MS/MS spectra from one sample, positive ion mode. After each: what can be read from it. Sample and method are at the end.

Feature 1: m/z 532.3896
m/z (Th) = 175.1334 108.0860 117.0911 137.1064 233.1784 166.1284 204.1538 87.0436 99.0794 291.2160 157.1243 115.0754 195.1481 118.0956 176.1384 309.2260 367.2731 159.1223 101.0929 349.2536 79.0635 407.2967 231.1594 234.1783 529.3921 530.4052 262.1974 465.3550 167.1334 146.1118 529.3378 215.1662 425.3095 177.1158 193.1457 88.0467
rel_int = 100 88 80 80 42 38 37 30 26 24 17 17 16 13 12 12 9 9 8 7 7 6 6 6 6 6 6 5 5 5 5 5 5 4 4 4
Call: Low-mass fragments fit 117.0911 C6H13O2+, 115.0754 C6H11O2+, 87.0436 C4H7O2+. RT = 411 s

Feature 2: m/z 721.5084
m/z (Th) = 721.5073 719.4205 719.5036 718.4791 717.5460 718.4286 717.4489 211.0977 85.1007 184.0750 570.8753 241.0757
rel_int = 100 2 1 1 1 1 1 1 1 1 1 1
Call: Best ion formula, uncertain: C36H74NaO12+. This ion alone may not settle the call. RT = 412 s

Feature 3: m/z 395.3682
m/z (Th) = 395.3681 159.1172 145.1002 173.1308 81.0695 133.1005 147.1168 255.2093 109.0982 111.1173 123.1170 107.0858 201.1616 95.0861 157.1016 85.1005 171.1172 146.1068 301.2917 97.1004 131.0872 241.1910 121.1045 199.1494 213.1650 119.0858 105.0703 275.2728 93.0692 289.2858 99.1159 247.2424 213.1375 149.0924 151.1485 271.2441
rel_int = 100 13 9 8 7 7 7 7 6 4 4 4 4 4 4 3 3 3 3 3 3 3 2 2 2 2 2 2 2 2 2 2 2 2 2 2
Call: Best ion formula, uncertain: C29H47+. Class: Steroids and steroid derivatives. Estimated probability 0.88. RT = 413 s.
Structure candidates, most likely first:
- Ikshusterol, CCC(CCC(C)C1CCC2C3C(O)C=C4CC(O)CCC4(C)C3CCC12C)C(C)C as [M+H-2H2O]+, p=0.19
- Stigmast-4-ene-3,6-diol, CCC(CCC(C)C1CCC2C3CC(O)C4=CC(O)CCC4(C)C3CCC12C)C(C)C as [M+H-2H2O]+, p=0.04
- CCC(CCC(C)C1CCC2C3C=CC4=CC=CCC4(C)C3CCC12C)C(C)C as [M+H]+, p=0.04
- none of these, p=0.73
Annotated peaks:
- 395.3681 = C29H47+ (precursor)
- 275.2728 = C20H35+
- 247.2424 = C18H31+
- 171.1172 = C13H15+
- 159.1172 = C12H15+
- 157.1016 = C12H13+
- 151.1485 = C11H19+
- 147.1168 = C11H15+
- 133.1005 = C10H13+
- 123.1170 = C9H15+
- 119.0858 = C9H11+
- 111.1173 = C8H15+
- 107.0858 = C8H11+
- 105.0703 = C8H9+
- 99.1159 = C7H15+
- 97.1004 = C7H13+
- 95.0861 = C7H11+
- 93.0692 = C7H9+
- 85.1005 = C6H13+
- 81.0695 = C6H9+

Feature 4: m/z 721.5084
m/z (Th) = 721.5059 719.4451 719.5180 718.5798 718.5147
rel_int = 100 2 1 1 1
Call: Best ion formula, uncertain: C36H74NaO12+. This ion alone may not settle the call. RT = 413 s

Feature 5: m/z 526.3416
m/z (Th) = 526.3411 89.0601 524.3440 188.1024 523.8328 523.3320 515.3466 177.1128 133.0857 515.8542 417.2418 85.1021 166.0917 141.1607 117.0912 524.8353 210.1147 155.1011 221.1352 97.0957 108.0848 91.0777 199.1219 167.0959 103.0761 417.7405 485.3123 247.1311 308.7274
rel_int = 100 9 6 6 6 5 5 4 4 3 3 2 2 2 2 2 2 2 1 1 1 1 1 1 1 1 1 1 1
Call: Low-mass fragments fit 133.0857 C6H13O3+, 117.0912 C6H13O2+, 89.0601 C4H9O2+. Commonly read as 133.0857 (polyethylene glycol unit), 89.0601 (polyethylene glycol unit), though other structures fit. RT = 414 s

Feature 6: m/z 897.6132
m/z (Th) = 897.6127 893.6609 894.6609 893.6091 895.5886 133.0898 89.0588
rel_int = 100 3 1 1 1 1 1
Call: Best ion formula, uncertain: C44H90NaO16+. This ion alone may not settle the call. RT = 416 s

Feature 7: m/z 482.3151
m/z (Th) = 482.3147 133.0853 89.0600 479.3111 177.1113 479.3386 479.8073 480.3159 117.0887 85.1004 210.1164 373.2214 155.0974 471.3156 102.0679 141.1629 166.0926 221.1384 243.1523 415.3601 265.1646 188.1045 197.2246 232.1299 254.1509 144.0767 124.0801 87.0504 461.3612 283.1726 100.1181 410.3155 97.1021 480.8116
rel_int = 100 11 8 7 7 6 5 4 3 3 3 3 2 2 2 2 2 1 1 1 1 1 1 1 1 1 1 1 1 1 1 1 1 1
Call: Low-mass fragments fit 144.0767 C5H10N3O2+, 89.0600 C4H9O2+. Commonly read as 89.0600 (polyethylene glycol unit), though other structures fit. RT = 417 s

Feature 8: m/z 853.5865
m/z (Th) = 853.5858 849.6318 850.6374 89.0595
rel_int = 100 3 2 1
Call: Best ion formula, uncertain: C42H86NaO15+. This ion alone may not settle the call. RT = 417 s

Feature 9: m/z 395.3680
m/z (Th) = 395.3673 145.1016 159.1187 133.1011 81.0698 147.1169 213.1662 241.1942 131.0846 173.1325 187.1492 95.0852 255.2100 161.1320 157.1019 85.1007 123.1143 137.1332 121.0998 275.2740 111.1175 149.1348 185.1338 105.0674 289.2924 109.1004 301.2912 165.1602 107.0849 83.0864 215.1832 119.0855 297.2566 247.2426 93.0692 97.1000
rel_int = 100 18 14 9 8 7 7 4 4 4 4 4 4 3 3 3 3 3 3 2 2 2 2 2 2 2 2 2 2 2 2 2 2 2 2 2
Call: Best ion formula, uncertain: C29H47+. Estimated probability 0.88. RT = 417 s.
Structure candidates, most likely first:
- Ikshusterol, CCC(CCC(C)C1CCC2C3C(O)C=C4CC(O)CCC4(C)C3CCC12C)C(C)C as [M+H-2H2O]+, p=0.19
- Stigmast-4-ene-3,6-diol, CCC(CCC(C)C1CCC2C3CC(O)C4=CC(O)CCC4(C)C3CCC12C)C(C)C as [M+H-2H2O]+, p=0.04
- CCC(CCC(C)C1CCC2C3C=CC4=CC=CCC4(C)C3CCC12C)C(C)C as [M+H]+, p=0.04
- none of these, p=0.73
Annotated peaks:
- 395.3673 = C29H47+ (precursor)
- 275.2740 = C20H35+
- 255.2100 = C19H27+
- 247.2426 = C18H31+
- 241.1942 = C18H25+
- 173.1325 = C13H17+
- 161.1320 = C12H17+
- 157.1019 = C12H13+
- 147.1169 = C11H15+
- 145.1016 = C11H13+
- 137.1332 = C10H17+
- 133.1011 = C10H13+
- 131.0846 = C10H11+
- 119.0855 = C9H11+
- 111.1175 = C8H15+
- 109.1004 = C8H13+
- 107.0849 = C8H11+
- 95.0852 = C7H11+
- 93.0692 = C7H9+
- 85.1007 = C6H13+
- 83.0864 = C6H11+
- 81.0698 = C6H9+

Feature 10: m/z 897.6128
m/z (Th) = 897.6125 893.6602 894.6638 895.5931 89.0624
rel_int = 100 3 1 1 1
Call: Best ion formula, uncertain: C44H90NaO16+. This ion alone may not settle the call. RT = 417 s

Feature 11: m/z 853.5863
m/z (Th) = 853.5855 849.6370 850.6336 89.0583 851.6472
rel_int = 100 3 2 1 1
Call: Best ion formula, uncertain: C42H86NaO15+. This ion alone may not settle the call. RT = 418 s

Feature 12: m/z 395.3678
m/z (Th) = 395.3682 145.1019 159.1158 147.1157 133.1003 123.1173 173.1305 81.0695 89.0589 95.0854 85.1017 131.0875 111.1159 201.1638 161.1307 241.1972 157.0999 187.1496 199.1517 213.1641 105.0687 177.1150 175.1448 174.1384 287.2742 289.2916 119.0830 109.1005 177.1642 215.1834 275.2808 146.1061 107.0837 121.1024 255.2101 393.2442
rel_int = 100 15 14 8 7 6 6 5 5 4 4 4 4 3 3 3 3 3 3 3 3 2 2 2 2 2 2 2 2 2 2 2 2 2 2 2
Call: Composition C29H47+; not identified further. A better scan would help confirm this. RT = 418 s

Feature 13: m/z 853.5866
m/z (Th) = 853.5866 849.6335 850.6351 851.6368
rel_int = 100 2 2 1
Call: Best ion formula, uncertain: C42H86NaO15+. This ion alone may not settle the call. RT = 419 s

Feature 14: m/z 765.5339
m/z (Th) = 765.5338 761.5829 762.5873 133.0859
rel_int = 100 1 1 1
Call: Composition C38H78NaO13+; not identified further. This ion alone may not settle the call. RT = 422 s

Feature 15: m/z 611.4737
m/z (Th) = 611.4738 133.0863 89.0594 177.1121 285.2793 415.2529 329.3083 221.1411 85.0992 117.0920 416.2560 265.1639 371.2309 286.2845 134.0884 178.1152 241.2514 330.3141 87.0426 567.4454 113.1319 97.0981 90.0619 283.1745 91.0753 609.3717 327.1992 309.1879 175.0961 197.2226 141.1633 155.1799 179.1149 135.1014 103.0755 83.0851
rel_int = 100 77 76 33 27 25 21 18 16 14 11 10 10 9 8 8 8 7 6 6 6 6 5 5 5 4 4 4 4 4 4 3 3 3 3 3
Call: Likely CCCCCCCCCCCCCCOCCOCCOCCOCCOCCOCCOCCOCCOCCO or a close isomer (C32H66O10, [M+H]+). Class: Organooxygen compounds. Estimated probability 0.71. RT = 423 s.
Structure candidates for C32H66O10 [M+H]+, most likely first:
- CCCCCCCCCCCCCCOCCOCCOCCOCCOCCOCCOCCOCCOCCO, p=0.71
- none of these, p=0.29
Annotated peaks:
- 611.4738 = C32H67O10+ (precursor)
- 567.4454 = C30H63O9+ (loss of C2H4O)
- 415.2529 = C18H39O10+
- 285.2793 = C18H37O2+
- 283.1745 = C12H27O7+
- 265.1639 = C12H25O6+
- 177.1121 = C8H17O4+
- 175.0961 = C8H15O4+
- 155.1799 = C11H23+
- 141.1633 = C10H21+
- 135.1014 = C6H15O3+
- 133.0863 = C6H13O3+
- 117.0920 = C6H13O2+
- 113.1319 = C8H17+
- 103.0755 = C5H11O2+
- 91.0753 = C4H11O2+
- 89.0594 = C4H9O2+
- 83.0851 = C6H11+

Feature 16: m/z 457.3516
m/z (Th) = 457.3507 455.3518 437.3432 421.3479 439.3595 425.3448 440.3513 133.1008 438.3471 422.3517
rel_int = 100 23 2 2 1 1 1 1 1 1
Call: Best ion formula, uncertain: C24H50NaO6+. This ion alone may not settle the call. RT = 424 s
